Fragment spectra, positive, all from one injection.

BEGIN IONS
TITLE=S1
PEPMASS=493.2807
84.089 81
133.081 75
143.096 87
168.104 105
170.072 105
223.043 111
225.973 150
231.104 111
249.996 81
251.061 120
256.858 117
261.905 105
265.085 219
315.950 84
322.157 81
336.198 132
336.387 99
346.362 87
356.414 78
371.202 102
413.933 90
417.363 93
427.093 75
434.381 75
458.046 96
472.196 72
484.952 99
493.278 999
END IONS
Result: The ion is C28H37N4O4+. This scan alone may not settle the call. Eluted at 2.4 min.

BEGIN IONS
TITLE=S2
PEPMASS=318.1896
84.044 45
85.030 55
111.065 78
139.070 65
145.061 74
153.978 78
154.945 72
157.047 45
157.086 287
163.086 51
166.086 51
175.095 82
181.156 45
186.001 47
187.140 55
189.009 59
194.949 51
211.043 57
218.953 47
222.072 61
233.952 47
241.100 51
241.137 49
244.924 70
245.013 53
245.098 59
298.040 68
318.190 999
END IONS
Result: The ion is C15H28NO6+. This scan alone may not settle the call. Eluted at 2.1 min.

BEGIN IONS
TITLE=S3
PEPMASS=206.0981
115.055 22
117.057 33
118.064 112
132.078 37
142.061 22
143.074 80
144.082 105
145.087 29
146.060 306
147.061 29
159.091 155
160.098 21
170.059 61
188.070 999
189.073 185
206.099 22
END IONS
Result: Best ion formula, uncertain: C15H12N+. May be an in-source fragment. Some main peaks are unassigned, so the spectrum may be mixed. Eluted at 1.0 min.

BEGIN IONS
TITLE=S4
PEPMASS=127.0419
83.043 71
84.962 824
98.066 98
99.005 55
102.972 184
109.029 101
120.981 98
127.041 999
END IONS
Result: Reads as inorganic or metal-containing ion. This scan alone may not settle the call. (p = 0.71). Eluted at 1.4 min.

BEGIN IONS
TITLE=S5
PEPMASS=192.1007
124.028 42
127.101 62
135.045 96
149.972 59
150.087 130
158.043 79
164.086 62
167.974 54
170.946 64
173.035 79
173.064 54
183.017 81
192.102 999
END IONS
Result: Best ion formula, uncertain: C11H14NO2+. This scan alone may not settle the call. Eluted at 2.1 min.

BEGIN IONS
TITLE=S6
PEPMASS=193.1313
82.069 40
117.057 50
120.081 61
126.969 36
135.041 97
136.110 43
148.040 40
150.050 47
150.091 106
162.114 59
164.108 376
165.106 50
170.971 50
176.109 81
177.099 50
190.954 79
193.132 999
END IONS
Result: Ranked ion formulas (unconfirmed): C11H17N2O+, score 0.14. Eluted at 2.4 min.

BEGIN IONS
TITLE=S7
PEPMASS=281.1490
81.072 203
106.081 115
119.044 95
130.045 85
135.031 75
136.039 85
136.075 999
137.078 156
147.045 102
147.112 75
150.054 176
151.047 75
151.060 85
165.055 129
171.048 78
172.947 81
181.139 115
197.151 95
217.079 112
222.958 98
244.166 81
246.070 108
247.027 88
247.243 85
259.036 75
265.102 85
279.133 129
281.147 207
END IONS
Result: Likely formula C14H20N2O4 ([M+H]+, ion C14H21N2O4+). Likely class: Carboxylic acids and derivatives. (p = 0.79). Eluted at 0.7 min.
Peak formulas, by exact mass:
  119.044 C3H7N2O3+
  136.039 C7H6NO2+
  136.075 C8H10NO+
  147.045 C9H7O2+
  147.112 C6H15N2O2+
  150.054 C8H8NO2+
  165.055 C9H9O3+
  197.151 C12H21O2+ loss of C2N2O2
  281.147 C14H21N2O4+ precursor

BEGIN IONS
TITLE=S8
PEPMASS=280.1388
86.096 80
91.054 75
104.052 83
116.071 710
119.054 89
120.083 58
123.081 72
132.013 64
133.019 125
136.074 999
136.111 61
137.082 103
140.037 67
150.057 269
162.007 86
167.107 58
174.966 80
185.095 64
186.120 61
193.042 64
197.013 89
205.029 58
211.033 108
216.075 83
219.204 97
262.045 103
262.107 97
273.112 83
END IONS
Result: Small ions: 116.071 C5H10NO2+, 91.054 C7H7+, 86.096 C5H12N+. Eluted at 0.7 min.

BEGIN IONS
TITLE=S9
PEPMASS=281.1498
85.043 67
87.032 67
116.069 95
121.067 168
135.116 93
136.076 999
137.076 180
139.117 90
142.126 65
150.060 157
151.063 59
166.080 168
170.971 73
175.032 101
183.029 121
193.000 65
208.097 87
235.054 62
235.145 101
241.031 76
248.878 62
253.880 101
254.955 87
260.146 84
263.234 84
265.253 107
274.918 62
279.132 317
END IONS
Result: Tentatively Tyrosyl-Valine, CC(C)C(NC(=O)C(N)Cc1ccc(O)cc1)C(=O)O or a related isomer (C14H20N2O4, [M+H]+). Eluted at 0.7 min.

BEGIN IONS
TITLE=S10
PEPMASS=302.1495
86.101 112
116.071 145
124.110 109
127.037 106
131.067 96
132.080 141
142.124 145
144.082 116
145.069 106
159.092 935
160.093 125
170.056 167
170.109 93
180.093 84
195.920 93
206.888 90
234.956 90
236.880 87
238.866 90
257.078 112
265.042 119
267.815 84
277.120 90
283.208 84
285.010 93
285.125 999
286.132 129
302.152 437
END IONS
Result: [M+H]+ of C16H19N3O3; probably trp-pro, NC(Cc1c[nH]c2ccccc12)C(=O)N1CCCC1C(=O)O or a near isomer. (p = 0.78). Eluted at 2.3 min.
Possible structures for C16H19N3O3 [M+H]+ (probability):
  78% trp-pro, NC(Cc1c[nH]c2ccccc12)C(=O)N1CCCC1C(=O)O
  11% NC(Cc1cc2ccccc2[nH]1)C(=O)N1CCCC1C(=O)O
  11% something else
Peak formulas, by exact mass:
  116.071 C5H10NO2+
  124.110 C8H14N+
  132.080 C9H10N+
  159.092 C10H11N2+
  170.056 C6H8N3O3+
  285.125 C16H17N2O3+ loss of NH3
  302.152 C16H20N3O3+ precursor

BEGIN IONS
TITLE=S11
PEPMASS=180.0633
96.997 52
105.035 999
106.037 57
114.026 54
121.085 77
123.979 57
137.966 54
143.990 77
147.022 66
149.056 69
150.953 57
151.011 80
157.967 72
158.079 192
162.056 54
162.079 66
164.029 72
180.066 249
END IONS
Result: The ion is C9H10NO3+. This scan alone may not settle the call. Some main peaks are unassigned, so the spectrum may be mixed. Eluted at 1.4 min.

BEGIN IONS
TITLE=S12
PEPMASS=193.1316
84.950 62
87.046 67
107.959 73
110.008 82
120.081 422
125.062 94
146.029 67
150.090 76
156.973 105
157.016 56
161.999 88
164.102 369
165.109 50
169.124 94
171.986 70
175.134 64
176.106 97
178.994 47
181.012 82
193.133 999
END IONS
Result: Neutral losses: NH3 to 176.106. Eluted at 2.3 min.

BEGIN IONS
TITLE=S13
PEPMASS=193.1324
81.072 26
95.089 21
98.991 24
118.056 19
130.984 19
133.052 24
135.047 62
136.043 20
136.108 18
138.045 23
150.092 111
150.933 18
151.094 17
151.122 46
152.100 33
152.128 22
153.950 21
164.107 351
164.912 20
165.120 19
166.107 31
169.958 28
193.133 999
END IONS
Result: Best ion formula, uncertain: C11H17N2O+. This spectrum alone may not be enough to confirm it. (p = 0.61). Eluted at 2.4 min.
Peak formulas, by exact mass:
  150.092 C9H12NO+ loss of C2H5N
  151.122 C9H15N2+ loss of C2H2O
  164.107 C10H14NO+ loss of CH3N
  193.133 C11H17N2O+ precursor

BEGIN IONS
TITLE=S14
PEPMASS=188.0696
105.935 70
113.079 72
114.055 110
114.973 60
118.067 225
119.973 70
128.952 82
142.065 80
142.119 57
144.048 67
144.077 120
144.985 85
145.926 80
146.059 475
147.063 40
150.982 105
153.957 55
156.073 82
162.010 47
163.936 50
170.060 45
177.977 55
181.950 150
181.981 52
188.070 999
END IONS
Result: The ion is C11H10NO2+. Eluted at 0.9 min.

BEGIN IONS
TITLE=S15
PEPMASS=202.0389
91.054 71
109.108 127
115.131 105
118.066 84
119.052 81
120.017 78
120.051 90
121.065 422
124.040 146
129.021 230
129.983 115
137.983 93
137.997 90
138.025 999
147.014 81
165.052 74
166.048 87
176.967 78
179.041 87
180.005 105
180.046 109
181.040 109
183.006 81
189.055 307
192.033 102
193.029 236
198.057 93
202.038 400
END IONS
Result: Neutral losses: CH2O2 + H2O to 138.025. Eluted at 0.9 min.

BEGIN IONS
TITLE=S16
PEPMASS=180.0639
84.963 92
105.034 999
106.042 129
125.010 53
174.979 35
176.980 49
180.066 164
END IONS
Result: Best ion formula, uncertain: C9H10NO3+. (p = 0.62). Eluted at 1.5 min.
Peak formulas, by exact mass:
  105.034 C7H5O+ loss of C2H5NO2
  180.066 C9H10NO3+ precursor

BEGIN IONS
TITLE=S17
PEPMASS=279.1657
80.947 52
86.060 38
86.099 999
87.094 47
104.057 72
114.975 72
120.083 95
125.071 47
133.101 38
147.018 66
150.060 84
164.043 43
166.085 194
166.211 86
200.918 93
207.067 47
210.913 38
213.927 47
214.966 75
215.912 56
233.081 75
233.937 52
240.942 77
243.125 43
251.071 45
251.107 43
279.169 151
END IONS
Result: The ion is C15H23N2O3+. This scan alone may not settle the call. Some main peaks are unassigned, so the spectrum may be mixed. Eluted at 2.4 min.

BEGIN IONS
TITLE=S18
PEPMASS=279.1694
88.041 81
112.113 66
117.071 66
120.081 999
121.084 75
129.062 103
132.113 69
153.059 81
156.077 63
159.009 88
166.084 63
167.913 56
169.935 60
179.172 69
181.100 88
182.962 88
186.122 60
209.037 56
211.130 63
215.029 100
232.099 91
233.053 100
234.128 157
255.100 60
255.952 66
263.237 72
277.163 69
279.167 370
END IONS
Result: Likely formula C15H22N2O3 ([M+H]+, ion C15H23N2O3+). Likely class: Carboxylic acids and derivatives. (p = 0.81). Eluted at 2.3 min.
Peak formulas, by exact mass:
  112.113 C7H14N+
  120.081 C8H10N+
  166.084 C9H12NO2+
  181.100 C14H13+ loss of CH10N2O3
  211.130 C12H19O3+ loss of C3H4N2

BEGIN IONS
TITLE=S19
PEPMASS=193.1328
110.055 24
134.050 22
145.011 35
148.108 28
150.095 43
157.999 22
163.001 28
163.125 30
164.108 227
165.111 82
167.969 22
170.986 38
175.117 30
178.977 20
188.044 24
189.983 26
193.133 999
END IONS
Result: Best ion formula, uncertain: C11H17N2O+. This spectrum alone may not be enough to confirm it. Eluted at 2.4 min.

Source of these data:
Source: Homo sapiens
Instrument: impact
Study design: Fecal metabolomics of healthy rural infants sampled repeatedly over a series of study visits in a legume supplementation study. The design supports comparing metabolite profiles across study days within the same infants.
This injection: material: feces; time: day 6; clinical group: healthy; method: C18 reverse phase, ESI positive, Maxis Impact HD; extract: ethanol-water (9:1)
Dataset: Malawi Legume Study
